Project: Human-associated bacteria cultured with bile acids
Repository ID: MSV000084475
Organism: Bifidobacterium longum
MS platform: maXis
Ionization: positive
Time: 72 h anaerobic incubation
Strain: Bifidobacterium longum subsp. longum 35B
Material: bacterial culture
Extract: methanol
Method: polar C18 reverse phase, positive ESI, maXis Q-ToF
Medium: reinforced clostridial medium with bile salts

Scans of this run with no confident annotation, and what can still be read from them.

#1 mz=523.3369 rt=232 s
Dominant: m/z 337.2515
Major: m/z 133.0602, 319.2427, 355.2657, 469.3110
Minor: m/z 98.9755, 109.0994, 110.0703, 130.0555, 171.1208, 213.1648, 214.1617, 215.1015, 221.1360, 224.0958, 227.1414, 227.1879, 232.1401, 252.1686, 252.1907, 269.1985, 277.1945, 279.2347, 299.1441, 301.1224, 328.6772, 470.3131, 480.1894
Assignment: Ion formula C28H47N2O7+; adduct and structure open.

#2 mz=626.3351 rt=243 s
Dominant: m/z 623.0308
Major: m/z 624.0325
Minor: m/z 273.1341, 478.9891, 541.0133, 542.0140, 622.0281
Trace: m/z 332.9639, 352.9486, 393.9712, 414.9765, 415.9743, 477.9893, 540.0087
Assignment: Ion formula probably C31H44N7O7+. Much of the strong signal is not assigned to this ion.

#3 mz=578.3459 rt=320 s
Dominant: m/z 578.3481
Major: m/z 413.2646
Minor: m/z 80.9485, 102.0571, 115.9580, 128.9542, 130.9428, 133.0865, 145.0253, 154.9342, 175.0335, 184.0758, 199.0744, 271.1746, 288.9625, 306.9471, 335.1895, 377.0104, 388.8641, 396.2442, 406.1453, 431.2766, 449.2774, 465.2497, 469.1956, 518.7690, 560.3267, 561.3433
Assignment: Ion formula C33H49NNaO6+; adduct and structure open. This ion alone may not settle the call.
